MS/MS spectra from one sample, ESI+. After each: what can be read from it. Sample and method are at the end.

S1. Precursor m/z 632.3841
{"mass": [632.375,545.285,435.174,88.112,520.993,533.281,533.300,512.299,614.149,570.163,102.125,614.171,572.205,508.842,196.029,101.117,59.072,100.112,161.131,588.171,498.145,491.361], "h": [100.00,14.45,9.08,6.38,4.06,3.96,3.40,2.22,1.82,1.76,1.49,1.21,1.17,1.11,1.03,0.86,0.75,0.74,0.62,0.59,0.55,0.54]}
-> Low-mass fragments fit 100.112 C6H14N+, 88.112 C5H14N+. It comes off at 3.1 min.

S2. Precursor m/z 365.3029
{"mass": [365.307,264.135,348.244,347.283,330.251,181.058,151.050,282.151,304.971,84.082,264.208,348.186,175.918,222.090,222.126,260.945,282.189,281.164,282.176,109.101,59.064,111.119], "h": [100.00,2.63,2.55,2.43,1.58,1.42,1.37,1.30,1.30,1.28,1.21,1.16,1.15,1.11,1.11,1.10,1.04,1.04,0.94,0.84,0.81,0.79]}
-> Low-mass fragments fit 109.101 C8H13+, 84.082 C5H10N+. Commonly read as 84.082 (lysine or pipecolate immonium), though other structures fit. It comes off at 3.6 min.

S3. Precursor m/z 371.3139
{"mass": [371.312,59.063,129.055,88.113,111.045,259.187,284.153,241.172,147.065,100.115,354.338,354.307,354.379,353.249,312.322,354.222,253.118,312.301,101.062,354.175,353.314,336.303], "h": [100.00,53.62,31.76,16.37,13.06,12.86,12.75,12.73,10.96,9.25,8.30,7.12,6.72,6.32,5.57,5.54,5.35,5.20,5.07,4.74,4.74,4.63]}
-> Low-mass fragments fit 129.055 C6H9O3+. It comes off at 3.7 min.

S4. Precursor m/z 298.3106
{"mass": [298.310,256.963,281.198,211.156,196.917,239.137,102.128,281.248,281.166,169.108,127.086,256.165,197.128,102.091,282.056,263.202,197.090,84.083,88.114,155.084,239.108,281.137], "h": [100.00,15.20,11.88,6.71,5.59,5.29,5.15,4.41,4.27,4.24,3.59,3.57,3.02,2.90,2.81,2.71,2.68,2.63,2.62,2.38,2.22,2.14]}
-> Best ion formula, uncertain: C19H40NO+. It comes off at 3.8 min.

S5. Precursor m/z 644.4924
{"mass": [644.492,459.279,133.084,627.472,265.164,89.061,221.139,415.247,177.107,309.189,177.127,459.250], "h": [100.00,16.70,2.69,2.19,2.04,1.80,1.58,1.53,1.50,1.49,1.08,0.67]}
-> Tentatively CCCCCCCCCCCCOCCOCCOCCOCCOCCOCCOCCOCCOCCOCCO or a related isomer (C32H66O11, [M+NH4]+). Class: Organooxygen compounds. It comes off at 5.2 min.
Assigned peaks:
177.127 C12H17O+
221.139 C10H21O5+
265.164 C12H25O6+
309.189 C14H29O7+
459.279 C20H43O11+
644.492 C32H70NO11+ precursor
Structure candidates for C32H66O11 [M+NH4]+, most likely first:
0.22 CCCCCCCCCCCCOCCOCCOCCOCCOCCOCCOCCOCCOCCOCCO
0.03 CCCCCCCCCCC(C)OCCOCCOCCOCCOCCOCCOCCOCCOCCOCCO (in silico)
0.75 not listed

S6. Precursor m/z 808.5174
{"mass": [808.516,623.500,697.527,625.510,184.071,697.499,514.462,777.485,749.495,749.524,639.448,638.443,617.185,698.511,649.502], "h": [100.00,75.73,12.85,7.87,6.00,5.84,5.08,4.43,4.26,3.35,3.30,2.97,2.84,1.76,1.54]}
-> Composition C44H75NO10P+; not identified further. It comes off at 5.2 min.

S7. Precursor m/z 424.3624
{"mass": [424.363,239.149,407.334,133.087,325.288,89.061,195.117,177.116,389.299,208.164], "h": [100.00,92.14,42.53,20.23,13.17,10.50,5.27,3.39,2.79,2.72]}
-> Best ion formula, uncertain: C22H50NO6+. The call may need more than this one scan. It comes off at 5.2 min.
Assigned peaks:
239.149 C10H23O6+
424.363 C22H50NO6+ precursor
Structure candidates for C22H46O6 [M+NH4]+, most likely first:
0.15 Laureth-5, CCCCCCCCCCCCOCCOCCOCCOCCOCCO
0.13 CCCCCCCCCCC(C)OCCOCCOCCOCCOCCO
0.06 CCCCCCCCCC(CC)OCCOCCOCCOCCOCCO
0.66 not listed

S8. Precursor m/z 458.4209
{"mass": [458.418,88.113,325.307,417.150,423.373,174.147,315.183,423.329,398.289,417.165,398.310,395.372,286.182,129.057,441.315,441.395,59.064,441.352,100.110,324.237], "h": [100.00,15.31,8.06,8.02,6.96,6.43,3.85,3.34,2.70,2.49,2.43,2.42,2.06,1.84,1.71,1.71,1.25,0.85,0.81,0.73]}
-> Composition C27H56NO4+; not identified further. A better scan would help confirm this. It comes off at 5.3 min.

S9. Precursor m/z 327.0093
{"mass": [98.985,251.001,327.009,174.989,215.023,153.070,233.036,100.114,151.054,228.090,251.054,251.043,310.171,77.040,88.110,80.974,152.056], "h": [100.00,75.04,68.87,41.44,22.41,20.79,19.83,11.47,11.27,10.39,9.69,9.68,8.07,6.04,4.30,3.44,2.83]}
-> Ion C9H19Cl3O4P+, likely [M+H]+ of C9H18Cl3O4P; structure open. It comes off at 5.8 min.

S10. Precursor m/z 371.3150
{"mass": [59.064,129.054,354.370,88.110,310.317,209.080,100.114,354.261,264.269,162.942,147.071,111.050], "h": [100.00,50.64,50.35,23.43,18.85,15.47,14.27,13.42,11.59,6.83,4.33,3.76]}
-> Best ion formula, uncertain: C22H43O4+. The call may need more than this one scan. It comes off at 5.9 min.

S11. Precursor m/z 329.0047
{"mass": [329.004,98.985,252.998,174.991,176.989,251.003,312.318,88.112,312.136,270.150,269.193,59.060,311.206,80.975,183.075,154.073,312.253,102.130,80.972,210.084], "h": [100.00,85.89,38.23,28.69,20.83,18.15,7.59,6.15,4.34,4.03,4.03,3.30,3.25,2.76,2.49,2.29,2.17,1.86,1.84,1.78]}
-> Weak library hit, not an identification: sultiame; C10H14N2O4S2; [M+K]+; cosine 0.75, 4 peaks. Low-mass fragments fit 88.112 C5H14N+. It comes off at 6.2 min.

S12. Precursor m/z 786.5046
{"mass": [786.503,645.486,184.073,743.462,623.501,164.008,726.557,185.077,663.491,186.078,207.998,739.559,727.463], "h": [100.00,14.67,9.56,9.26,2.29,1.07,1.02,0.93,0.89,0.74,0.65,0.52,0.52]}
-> Best ion formula, uncertain: C43H74NNaO8P+. Class: Glycerophospholipids. Another ion of the same compound would help confirm this. It comes off at 6.3 min.
Assigned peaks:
164.008 C2H8NNaO4P+
207.998 C3H8NNaO6P+
663.491 C41H69NaO3P+
743.462 C41H69NaO8P+
786.503 C43H74NNaO8P+ precursor

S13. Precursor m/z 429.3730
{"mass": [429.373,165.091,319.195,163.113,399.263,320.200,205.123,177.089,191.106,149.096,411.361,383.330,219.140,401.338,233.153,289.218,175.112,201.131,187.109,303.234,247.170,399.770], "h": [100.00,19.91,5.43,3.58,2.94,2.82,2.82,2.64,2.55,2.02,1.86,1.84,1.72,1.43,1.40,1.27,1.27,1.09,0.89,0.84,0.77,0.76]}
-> Candidate ion formulas, none certain: C29H49O2+, score 0.90. Under C29H49O2+: assigned ions: 411.361 C29H47O+, 383.330 C27H43O+, 233.153 C15H21O2+, 205.123 C13H17O2+, 191.106 C12H15O2+, 175.112 C12H15O+, 165.091 C10H13O2+, 149.096 C10H13O+. It comes off at 6.5 min.

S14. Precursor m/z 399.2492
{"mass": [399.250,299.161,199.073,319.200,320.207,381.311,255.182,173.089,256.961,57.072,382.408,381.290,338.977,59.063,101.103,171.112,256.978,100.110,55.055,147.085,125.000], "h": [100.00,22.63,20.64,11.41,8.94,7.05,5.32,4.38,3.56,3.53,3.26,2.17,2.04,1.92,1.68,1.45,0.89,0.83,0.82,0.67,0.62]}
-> Tentatively Tri(butoxyethyl)phosphate, CCCCOCCOP(=O)(OCCOCCCC)OCCOCCCC or a related isomer (C18H39O7P, [M+H]+). It comes off at 6.8 min.

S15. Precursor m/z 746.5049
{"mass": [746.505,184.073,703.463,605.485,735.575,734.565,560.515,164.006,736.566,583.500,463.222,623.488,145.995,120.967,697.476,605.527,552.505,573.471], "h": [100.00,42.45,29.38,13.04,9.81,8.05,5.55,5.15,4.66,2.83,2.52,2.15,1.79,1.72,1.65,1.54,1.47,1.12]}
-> Best ion formula, uncertain: C41H74NNaO7P+. Class: Glycerophospholipids. It comes off at 6.8 min.
Assigned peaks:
463.222 C23H37NaO6P+
703.463 C39H69NaO7P+
746.505 C41H74NNaO7P+ precursor

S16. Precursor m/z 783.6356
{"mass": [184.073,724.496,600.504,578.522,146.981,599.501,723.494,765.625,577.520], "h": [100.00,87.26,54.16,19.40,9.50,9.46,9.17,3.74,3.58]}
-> Ion C45H88N2O6P+, likely [M+H]+ of C45H87N2O6P; structure open. It comes off at 6.9 min.

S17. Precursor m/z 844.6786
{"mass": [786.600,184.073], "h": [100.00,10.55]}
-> Ion C48H95NO8P+, likely [M+H]+ of C48H94NO8P; structure open. Class: Glycerophospholipids. It comes off at 7.2 min.
Assigned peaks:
184.073 C5H15NO4P+
786.600 C44H85NO8P+

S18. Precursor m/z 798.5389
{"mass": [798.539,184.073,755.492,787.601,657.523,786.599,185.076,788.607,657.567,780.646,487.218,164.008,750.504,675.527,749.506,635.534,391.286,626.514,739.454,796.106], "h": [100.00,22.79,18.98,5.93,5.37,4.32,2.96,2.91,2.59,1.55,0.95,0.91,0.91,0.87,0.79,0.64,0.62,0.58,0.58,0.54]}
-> Composition C45H78NNaO7P+; not identified further. Another ion of the same compound would help confirm this. It comes off at 7.3 min.

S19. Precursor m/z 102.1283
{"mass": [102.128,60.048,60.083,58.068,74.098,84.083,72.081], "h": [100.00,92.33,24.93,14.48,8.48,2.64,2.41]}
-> Best ion formula, uncertain: C6H16N+. Some main peaks are unassigned, so the spectrum may be mixed. It comes off at 7.4 min.

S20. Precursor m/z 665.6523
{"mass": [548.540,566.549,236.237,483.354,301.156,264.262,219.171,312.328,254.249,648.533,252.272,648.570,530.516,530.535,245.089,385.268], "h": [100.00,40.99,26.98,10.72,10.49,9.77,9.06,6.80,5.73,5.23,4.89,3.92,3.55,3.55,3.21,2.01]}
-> Probably Cer 42:2;O2, C42H81NO3, as [M+NH4]+. It comes off at 7.5 min.
Assigned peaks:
219.171 C10H23N2O3+
236.237 C16H30N+
254.249 C16H32NO+
312.328 C20H42NO+
548.540 C36H70NO2+
566.549 C36H72NO3+

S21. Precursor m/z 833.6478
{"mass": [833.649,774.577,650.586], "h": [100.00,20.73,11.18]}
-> Lipid SM 42:3;O2 (C47H91N2O6P, [M+Na]+); chains and positions are not fixed. It comes off at 7.5 min.
Assigned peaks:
774.577 C44H82NNaO6P+
833.649 C47H91N2NaO6P+ precursor

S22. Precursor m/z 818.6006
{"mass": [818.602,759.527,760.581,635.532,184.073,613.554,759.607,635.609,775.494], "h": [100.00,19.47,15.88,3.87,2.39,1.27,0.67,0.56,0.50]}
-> Best ion formula, uncertain: C48H85NO7P+. Class: Glycerophospholipids. It comes off at 7.6 min.
Assigned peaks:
184.073 C5H15NO4P+
613.554 C41H73O3+
760.581 C46H81O6P+•
818.602 C48H85NO7P+ precursor

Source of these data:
Species: Homo sapiens
Clinical group: Sudden Infant Death Syndrome
Method: positive mode
Material: postmortem serum
Data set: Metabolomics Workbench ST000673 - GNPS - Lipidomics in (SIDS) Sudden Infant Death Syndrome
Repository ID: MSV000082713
